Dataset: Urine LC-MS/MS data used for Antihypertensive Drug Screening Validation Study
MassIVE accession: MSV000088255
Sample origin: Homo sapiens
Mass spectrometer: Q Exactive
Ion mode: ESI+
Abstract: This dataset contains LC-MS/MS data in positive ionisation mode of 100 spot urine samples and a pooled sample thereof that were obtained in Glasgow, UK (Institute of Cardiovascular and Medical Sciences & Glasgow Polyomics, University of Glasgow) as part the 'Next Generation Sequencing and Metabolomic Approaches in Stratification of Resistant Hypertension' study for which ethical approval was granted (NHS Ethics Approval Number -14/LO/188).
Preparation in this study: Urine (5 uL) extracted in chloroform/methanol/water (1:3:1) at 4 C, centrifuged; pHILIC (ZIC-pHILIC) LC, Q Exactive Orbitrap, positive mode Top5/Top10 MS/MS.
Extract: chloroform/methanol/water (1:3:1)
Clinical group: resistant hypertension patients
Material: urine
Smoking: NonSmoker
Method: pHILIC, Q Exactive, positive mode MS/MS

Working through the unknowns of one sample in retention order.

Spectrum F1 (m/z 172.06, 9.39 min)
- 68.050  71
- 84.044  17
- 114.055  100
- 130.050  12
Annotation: By mass alone: 130.050 C5H8NO3+, 114.055 C5H8NO2+, 84.044 C4H6NO+, 68.050 C4H6N+. Often a marker: 84.044 (glutamate or glutamine fragment); isomers are possible. Formula: undetermined. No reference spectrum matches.

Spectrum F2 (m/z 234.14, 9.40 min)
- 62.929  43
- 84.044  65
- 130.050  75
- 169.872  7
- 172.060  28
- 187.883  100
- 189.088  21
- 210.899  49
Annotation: Formula: undetermined. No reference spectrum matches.

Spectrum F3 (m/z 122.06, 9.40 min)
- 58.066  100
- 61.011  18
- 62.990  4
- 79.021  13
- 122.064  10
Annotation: By mass alone: 58.066 C3H8N+. Formula: undetermined. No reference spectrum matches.
